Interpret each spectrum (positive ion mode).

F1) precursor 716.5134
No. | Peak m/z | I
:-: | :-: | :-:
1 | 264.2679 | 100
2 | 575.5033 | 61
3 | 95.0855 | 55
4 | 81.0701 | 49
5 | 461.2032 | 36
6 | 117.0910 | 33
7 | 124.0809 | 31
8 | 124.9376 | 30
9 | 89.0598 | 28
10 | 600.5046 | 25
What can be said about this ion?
Best ion formula, uncertain: C39H73NO8P+. The selected precursor is its M+2 isotope peak. Eluted at 6.6 min.

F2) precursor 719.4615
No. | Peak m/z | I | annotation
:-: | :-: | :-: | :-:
1 | 621.4872 | 100 | C39H66NaO4+
2 | 120.9662 | 55 | 
3 | 102.0675 | 53 | 
4 | 622.4924 | 52 | C39H67NaO4+•
5 | 81.0700 | 44 | C6H9+
6 | 117.0923 | 43 | 
7 | 124.0808 | 35 | 
8 | 146.0934 | 28 | 
9 | 95.0856 | 28 | C7H11+
10 | 168.1071 | 26 | 
Annotation?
A weak lead: PA 36:4, C39H69O8P, [M+Na]+. Another ion of the same compound would help confirm this. Eluted at 6.5 min.

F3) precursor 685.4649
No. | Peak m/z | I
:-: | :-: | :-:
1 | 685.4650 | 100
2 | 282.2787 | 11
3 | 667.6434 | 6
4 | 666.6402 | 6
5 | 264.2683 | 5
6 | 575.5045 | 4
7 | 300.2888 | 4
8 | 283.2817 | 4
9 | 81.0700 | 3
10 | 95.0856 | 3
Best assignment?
Low-mass fragments fit 95.0856 C7H11+, 81.0700 C6H9+. Formula: undetermined. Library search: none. Eluted at 6.5 min.

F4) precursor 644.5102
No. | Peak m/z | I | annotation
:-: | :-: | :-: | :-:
1 | 213.0757 | 100 | C10H13O5+
2 | 214.0792 | 12 | 
3 | 195.0651 | 11 | C10H11O4+
4 | 231.0862 | 10 | C10H15O6+
5 | 167.0702 | 9 | C9H11O3+
6 | 139.0753 | 7 | C8H11O2+
7 | 185.0808 | 6 | C9H13O4+
8 | 149.0598 | 5 | C9H9O2+
9 | 177.0548 | 5 | C10H9O3+
10 | 121.0648 | 4 | C8H9O+
What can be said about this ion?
Likely formula C36H66O8 ([M+NH4]+, ion C36H70NO8+). Eluted at 6.7 min.

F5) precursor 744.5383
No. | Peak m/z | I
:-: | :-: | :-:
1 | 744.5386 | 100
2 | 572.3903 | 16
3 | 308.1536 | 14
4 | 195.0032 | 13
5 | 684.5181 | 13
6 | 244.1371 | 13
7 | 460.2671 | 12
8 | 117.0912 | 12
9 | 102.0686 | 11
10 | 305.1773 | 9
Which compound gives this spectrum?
Precursor loses C2H4O2 to 684.5181. Low-mass fragments fit 117.0912 C6H13O2+. Formula: undetermined. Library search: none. Eluted at 6.6 min.

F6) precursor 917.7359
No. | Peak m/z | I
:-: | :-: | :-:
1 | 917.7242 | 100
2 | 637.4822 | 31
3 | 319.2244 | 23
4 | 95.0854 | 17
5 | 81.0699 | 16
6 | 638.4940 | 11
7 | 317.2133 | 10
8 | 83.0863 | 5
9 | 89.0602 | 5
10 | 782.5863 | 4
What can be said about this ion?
Low-mass fragments fit 95.0854 C7H11+, 89.0602 C4H9O2+, 83.0863 C6H11+, 81.0699 C6H9+. Formula: undetermined. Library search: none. Eluted at 6.6 min.

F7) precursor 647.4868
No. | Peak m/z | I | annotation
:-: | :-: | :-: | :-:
1 | 647.4854 | 100 | precursor
2 | 335.2185 | 35 | C18H32NaO4+
3 | 391.2475 | 12 | 
4 | 336.2278 | 7 | 
5 | 124.0818 | 7 | 
6 | 102.0686 | 6 | 
7 | 190.1213 | 3 | 
8 | 117.0917 | 3 | C6H13O2+
9 | 95.0861 | 2 | C7H11+
10 | 392.2550 | 2 | 
Identity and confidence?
Likely formula C37H68O7 ([M+Na]+, ion C37H68NaO7+). This scan alone may not settle the call. Eluted at 6.5 min.

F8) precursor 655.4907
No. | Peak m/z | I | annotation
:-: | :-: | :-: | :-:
1 | 655.4905 | 100 | precursor
2 | 319.2242 | 27 | C18H32NaO3+
3 | 375.2510 | 8 | C21H36NaO4+
4 | 320.2278 | 5 | 
5 | 337.2791 | 4 | 
6 | 124.0819 | 4 | 
7 | 95.0865 | 3 | C7H11+
8 | 117.0923 | 3 | 
9 | 225.0788 | 3 | 
10 | 133.0879 | 3 | 
What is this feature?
Best ion formula, uncertain: C39H68NaO6+. This scan alone may not settle the call. Eluted at 6.7 min.

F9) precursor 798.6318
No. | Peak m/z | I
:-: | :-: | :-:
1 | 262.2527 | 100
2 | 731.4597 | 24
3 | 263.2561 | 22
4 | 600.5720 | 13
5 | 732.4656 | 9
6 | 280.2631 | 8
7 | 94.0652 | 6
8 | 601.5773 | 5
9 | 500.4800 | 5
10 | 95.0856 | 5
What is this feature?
Low-mass fragments fit 95.0856 C7H11+, 94.0652 C6H8N+. Formula: undetermined. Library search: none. Eluted at 6.7 min.

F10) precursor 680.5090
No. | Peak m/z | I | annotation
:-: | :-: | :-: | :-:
1 | 177.0547 | 100 | C10H9O3+
2 | 145.0285 | 24 | C9H5O2+
3 | 178.0580 | 12 | 
4 | 645.4720 | 6 | C39H65O7+
5 | 495.2669 | 4 | 
6 | 117.0334 | 3 | 
7 | 646.4768 | 3 | 
8 | 146.0317 | 3 | 
9 | 102.0675 | 3 | 
10 | 551.3295 | 2 | 
What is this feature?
Best ion formula, uncertain: C39H70NO8+. Eluted at 6.4 min.
Possible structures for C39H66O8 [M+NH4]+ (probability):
  COc1cc(C=CC(=O)OCCCCCCCCCCCCCCCCCCCCCCCCCC(=O)OCC(O)CO)ccc1O 38%
  COc1cc(C=CC(=O)OCC(O)COC(=O)CCCCCCCCCCCCCCCCCCCCCCCCCO)ccc1O (in silico) 4%
  something else 58%

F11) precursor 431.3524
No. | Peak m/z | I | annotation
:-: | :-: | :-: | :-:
1 | 167.0703 | 100 | C9H11O3+
2 | 119.0856 | 56 | C9H11+
3 | 431.3520 | 37 | precursor
4 | 151.0755 | 21 | C9H11O2+
5 | 135.0823 | 20 | 
6 | 207.1020 | 18 | C12H15O3+
7 | 193.0887 | 12 | 
8 | 90.9776 | 12 | 
9 | 165.0567 | 11 | 
10 | 85.1021 | 10 | C6H13+
Best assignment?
Best ion formula, uncertain: C28H47O3+. This scan alone may not settle the call. Eluted at 6.6 min.
Possible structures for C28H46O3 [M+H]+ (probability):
  CC(=CCC1=C(O)C(C)=C(C)C(=O)C1=O)CCCC(C)CCCC(C)CCCC(C)C 10%
  CC1=C(C)C2=C(CCC(C)(CCCC(C)CCCC(C)CCCC(C)C)O2)C(=O)C1=O 9%
  something else 81%

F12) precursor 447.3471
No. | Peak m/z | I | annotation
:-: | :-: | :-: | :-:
1 | 177.0546 | 100 | C10H9O3+
2 | 195.0652 | 23 | C10H11O4+
3 | 145.0283 | 19 | C9H5O2+
4 | 178.0581 | 13 | 
5 | 117.0346 | 2 | 
6 | 196.0710 | 2 | 
7 | 146.0337 | 2 | 
What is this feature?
[M+H]+ of C28H46O4; a weak lead is octadecyl (E)-3-(4-hydroxy-3-methoxyphenyl)prop-2-enoate, CCCCCCCCCCCCCCCCCCOC(=O)C=Cc1ccc(O)c(OC)c1 or something close to it. Eluted at 6.6 min.
Possible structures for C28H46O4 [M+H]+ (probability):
  octadecyl (E)-3-(4-hydroxy-3-methoxyphenyl)prop-2-enoate, CCCCCCCCCCCCCCCCCCOC(=O)C=Cc1ccc(O)c(OC)c1 56%
  COc1cc(C=CC(=O)OCCCCCCCCCCCCCCCC(C)C)ccc1O 11%
  something else 33%

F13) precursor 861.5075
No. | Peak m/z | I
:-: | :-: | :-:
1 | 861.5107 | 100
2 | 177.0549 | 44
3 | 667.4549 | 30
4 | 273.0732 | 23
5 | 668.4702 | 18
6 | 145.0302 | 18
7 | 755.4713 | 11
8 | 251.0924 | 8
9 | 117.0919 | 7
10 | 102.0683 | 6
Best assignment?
Formula: undetermined. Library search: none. Eluted at 6.6 min.

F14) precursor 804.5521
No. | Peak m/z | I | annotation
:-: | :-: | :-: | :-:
1 | 146.9819 | 100 | C2H5NaO4P+
2 | 736.5340 | 47 | 
3 | 102.0676 | 42 | 
4 | 86.0965 | 42 | C5H12N+
5 | 737.5372 | 39 | C42H76NO7P+•
6 | 621.4905 | 34 | C41H65O4+
7 | 124.0808 | 30 | 
8 | 117.0910 | 30 | C6H13O2+
9 | 89.0597 | 27 | 
10 | 95.0857 | 22 | C7H11+
What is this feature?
A weak lead: PC 36:4, C44H80NO8P, [M+Na]+. This scan alone may not settle the call. Eluted at 6.4 min.

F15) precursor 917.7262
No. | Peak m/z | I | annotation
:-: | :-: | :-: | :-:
1 | 917.7233 | 100 | precursor
2 | 637.4804 | 24 | 
3 | 81.0701 | 19 | C6H9+
4 | 319.2240 | 19 | C18H32NaO3+
5 | 95.0855 | 18 | C7H11+
6 | 317.2138 | 11 | 
7 | 93.0708 | 11 | C7H9+
8 | 638.4948 | 9 | 
9 | 109.1021 | 9 | C8H13+
10 | 318.2168 | 5 | 
What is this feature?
Best ion formula, uncertain: C57H98NaO7+. Eluted at 6.7 min.

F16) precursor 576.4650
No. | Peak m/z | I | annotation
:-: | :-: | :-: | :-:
1 | 105.0005 | 100 | C3H5O2S+
2 | 85.1013 | 14 | C6H13+
3 | 97.1012 | 13 | C7H13+
4 | 345.2095 | 12 | 
5 | 111.1168 | 9 | C8H15+
6 | 123.0110 | 9 | C3H7O3S+
7 | 531.4075 | 8 | C30H59O5S+
8 | 83.0856 | 7 | C6H11+
9 | 291.1985 | 6 | C15H31O3S+
10 | 95.0856 | 6 | C7H11+
Annotation?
Likely formula C32H62O5S ([M+NH4]+, ion C32H66NO5S+). Likely class: Carboxylic acids and derivatives. Eluted at 6.6 min.
Possible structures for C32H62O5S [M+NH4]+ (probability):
  CCCCCCCCCCCCCCOC(=O)CCS(=O)CCC(=O)OCCCCCCCCCCCC (in silico) 19%
  something else 81%

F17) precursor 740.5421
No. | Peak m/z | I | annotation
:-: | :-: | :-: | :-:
1 | 599.5037 | 100 | 
2 | 260.2369 | 99 | C18H30N+
3 | 306.2789 | 75 | C20H36NO+
4 | 262.2524 | 59 | C18H32N+
5 | 81.0700 | 56 | C6H9+
6 | 95.0855 | 55 | C7H11+
7 | 461.2044 | 43 | 
8 | 124.0807 | 38 | 
9 | 102.0676 | 36 | 
10 | 89.0598 | 23 | 
What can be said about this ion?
Best ion formula, uncertain: C38H79NO10P+. Another ion of the same compound would help confirm this. Eluted at 6.4 min.

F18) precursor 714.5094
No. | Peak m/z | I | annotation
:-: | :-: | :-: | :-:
1 | 599.5028 | 100 | 
2 | 264.2682 | 79 | C18H34N+
3 | 81.0700 | 60 | C6H9+
4 | 95.0855 | 57 | C7H11+
5 | 600.5069 | 54 | 
6 | 109.1012 | 29 | C8H13+
7 | 262.2531 | 26 | C18H32N+
8 | 601.5099 | 20 | 
9 | 575.5037 | 19 | C37H67O4+
10 | 102.0676 | 19 | 
Which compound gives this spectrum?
Best ion formula, uncertain: C39H73NO8P+. Eluted at 6.7 min.

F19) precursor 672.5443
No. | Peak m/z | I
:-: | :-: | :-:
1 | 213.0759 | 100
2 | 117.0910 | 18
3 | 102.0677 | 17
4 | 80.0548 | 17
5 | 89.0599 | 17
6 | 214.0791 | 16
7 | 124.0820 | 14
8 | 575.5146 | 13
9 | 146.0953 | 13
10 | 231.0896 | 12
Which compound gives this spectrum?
Low-mass fragments fit 117.0910 C6H13O2+, 89.0599 C4H9O2+. Commonly read as 89.0599 (polyethylene glycol unit), though other structures fit. Formula: undetermined. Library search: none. Eluted at 6.7 min.

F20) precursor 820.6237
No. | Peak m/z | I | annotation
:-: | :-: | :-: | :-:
1 | 820.6225 | 100 | precursor
2 | 482.3085 | 3 | 
3 | 177.0571 | 2 | C13H7N+•
4 | 109.1025 | 2 | 
5 | 389.2166 | 2 | 
6 | 540.4833 | 2 | 
7 | 95.0865 | 2 | C7H11+
8 | 81.0706 | 1 | C6H9+
9 | 117.0919 | 1 | C6H13O2+
10 | 283.1207 | 1 | C17H17NO3+•
Annotation?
Best ion formula, uncertain: C48H87NO7P+. This scan alone may not settle the call. Eluted at 6.5 min.

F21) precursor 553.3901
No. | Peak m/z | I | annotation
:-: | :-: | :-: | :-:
1 | 313.1801 | 100 | C15H30NaO3S+
2 | 553.3894 | 49 | precursor
3 | 314.1831 | 19 | 
4 | 263.2017 | 4 | C17H27O2+
5 | 313.1470 | 4 | 
6 | 89.0601 | 3 | 
7 | 315.1830 | 2 | 
Which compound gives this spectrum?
Likely formula C30H58O5S ([M+Na]+, ion C30H58NaO5S+). Eluted at 6.7 min.
Possible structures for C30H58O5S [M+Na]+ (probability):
  Didodecyl 3,3'-sulphinylbispropionate, CCCCCCCCCCCCOC(=O)CC[S+]([O-])CCC(=O)OCCCCCCCCCCCC 37%
  something else 63%

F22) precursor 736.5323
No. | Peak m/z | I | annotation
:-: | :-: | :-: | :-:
1 | 736.5320 | 100 | precursor
2 | 134.9818 | 22 | 
3 | 625.5170 | 12 | C39H70NaO4+
4 | 102.0676 | 5 | 
5 | 117.0912 | 4 | C6H13O2+
6 | 81.0701 | 4 | C6H9+
7 | 623.4986 | 4 | 
8 | 95.0855 | 4 | C7H11+
9 | 124.0808 | 3 | 
10 | 626.5202 | 3 | 
Identity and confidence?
Best ion formula, uncertain: C40H75NNaO9+. This scan alone may not settle the call. Eluted at 6.4 min.

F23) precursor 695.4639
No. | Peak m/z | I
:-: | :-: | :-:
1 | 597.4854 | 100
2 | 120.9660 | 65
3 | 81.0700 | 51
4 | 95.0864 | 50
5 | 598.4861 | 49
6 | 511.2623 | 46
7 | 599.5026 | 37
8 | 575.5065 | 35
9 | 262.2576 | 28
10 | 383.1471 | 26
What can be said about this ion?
Best ion formula, uncertain: C37H69NaO8P+. This scan alone may not settle the call. Eluted at 6.5 min.

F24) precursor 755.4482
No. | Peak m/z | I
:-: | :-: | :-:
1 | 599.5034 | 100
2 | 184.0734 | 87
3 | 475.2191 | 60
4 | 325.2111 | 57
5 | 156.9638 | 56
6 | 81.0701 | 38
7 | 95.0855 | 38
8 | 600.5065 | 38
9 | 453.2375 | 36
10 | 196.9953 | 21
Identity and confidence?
Low-mass fragments fit 95.0855 C7H11+, 81.0701 C6H9+. Formula: undetermined. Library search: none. Eluted at 6.6 min.

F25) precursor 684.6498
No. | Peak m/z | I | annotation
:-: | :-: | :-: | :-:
1 | 282.2787 | 100 | C18H36NO+
2 | 264.2685 | 64 | C18H34N+
3 | 666.6384 | 54 | C42H84NO4+
4 | 667.6464 | 38 | 
5 | 156.0656 | 36 | C7H10NO3+
6 | 300.2894 | 30 | C18H38NO2+
7 | 283.2826 | 24 | 
8 | 124.0810 | 20 | 
9 | 134.9818 | 18 | 
10 | 89.0597 | 18 | 
Identity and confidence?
Likely formula C42H85NO5 ([M+H]+, ion C42H86NO5+). Eluted at 6.6 min.

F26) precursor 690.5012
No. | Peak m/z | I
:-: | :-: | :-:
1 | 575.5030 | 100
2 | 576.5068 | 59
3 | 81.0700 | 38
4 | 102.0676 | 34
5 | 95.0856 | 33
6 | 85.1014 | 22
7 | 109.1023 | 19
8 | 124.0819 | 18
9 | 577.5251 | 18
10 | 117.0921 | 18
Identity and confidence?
Low-mass fragments fit 95.0856 C7H11+, 85.1014 C6H13+, 81.0700 C6H9+. Formula: undetermined. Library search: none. Eluted at 6.5 min.

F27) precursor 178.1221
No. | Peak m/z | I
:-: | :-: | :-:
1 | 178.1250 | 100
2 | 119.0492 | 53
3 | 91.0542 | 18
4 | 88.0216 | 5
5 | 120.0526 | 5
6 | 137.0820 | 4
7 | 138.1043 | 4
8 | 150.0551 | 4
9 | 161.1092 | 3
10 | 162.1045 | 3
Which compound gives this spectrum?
Precursor loses C3H9N to 119.0492. Low-mass fragments fit 91.0542 C7H7+. Commonly read as 91.0542 (benzyl or tropylium), though other structures fit. Formula candidates: C11H16NO+ 0.36. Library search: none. Eluted at 6.5 min.

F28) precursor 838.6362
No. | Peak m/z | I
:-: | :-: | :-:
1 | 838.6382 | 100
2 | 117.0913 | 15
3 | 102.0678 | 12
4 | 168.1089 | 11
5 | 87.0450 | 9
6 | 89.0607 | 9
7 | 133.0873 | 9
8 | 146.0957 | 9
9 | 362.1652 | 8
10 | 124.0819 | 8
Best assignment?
Low-mass fragments fit 117.0913 C6H13O2+. Formula: undetermined. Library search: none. Eluted at 6.4 min.

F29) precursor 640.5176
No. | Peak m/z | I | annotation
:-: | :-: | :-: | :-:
1 | 293.2101 | 100 | C18H29O3+
2 | 313.2729 | 37 | C19H37O3+
3 | 294.2135 | 21 | 
4 | 605.4771 | 15 | C37H65O6+
5 | 81.0700 | 14 | C6H9+
6 | 367.2476 | 12 | C21H35O5+
7 | 95.0865 | 11 | C7H11+
8 | 293.1791 | 9 | 
9 | 507.4131 | 8 | 
10 | 97.1021 | 7 | C7H13+
Best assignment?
Likely formula C37H66O7 ([M+NH4]+, ion C37H70NO7+). Eluted at 6.4 min.

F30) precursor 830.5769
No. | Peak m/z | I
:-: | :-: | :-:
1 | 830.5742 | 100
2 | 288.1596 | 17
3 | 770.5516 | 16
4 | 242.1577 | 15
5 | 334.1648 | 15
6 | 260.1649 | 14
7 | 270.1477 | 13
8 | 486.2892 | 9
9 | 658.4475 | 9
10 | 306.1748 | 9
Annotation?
Formula: undetermined. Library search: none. Eluted at 6.6 min.

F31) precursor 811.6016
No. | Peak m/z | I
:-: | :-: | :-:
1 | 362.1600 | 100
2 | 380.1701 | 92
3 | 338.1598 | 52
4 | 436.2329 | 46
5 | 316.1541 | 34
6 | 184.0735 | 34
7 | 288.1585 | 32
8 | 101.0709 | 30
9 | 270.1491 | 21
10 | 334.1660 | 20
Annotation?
Low-mass fragments fit 101.0709 C4H9N2O+. Formula: undetermined. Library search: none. Eluted at 6.4 min.

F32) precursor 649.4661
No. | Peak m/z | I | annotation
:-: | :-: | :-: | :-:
1 | 649.4647 | 100 | precursor
2 | 213.0757 | 26 | C10H13O5+
3 | 589.4447 | 9 | C34H62NaO6+
4 | 537.3389 | 8 | C28H50NaO8+
5 | 337.2733 | 8 | C21H37O3+
6 | 477.3181 | 7 | C26H46NaO6+
7 | 195.0653 | 5 | C10H11O4+
8 | 167.0727 | 4 | 
9 | 149.0617 | 4 | 
10 | 590.4482 | 4 | 
Identity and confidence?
Likely formula C36H66O8 ([M+Na]+, ion C36H66NaO8+). This scan alone may not settle the call. Eluted at 6.7 min.

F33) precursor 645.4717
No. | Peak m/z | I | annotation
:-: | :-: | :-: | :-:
1 | 177.0546 | 100 | C10H9O3+
2 | 145.0284 | 21 | C9H5O2+
3 | 645.4703 | 20 | precursor
4 | 178.0580 | 12 | 
5 | 333.2032 | 4 | 
6 | 335.2197 | 3 | 
7 | 389.2294 | 3 | 
8 | 391.2447 | 3 | 
9 | 117.0332 | 2 | 
10 | 535.2979 | 2 | 
Identity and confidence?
Best ion formula, uncertain: C37H66NaO7+. Eluted at 6.4 min.

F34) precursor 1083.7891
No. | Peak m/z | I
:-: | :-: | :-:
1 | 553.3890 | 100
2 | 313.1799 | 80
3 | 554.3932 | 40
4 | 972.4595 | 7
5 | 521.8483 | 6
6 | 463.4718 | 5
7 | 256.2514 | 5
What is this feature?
Best ion formula, uncertain: C60H116NaO10S2+. Another ion of the same compound would help confirm this. Much of the strong signal is not assigned to this ion. Eluted at 6.6 min.

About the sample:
Source: Zea mays with Bacillus subtilis
Mass spectrometer: Q-Exactive
Preparation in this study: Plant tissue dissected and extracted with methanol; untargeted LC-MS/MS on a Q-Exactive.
Material: corn plant tissue
Treatment: Bacillus subtilis inoculation
Extract: methanol
Study: Corn-Bacillus Interaction V
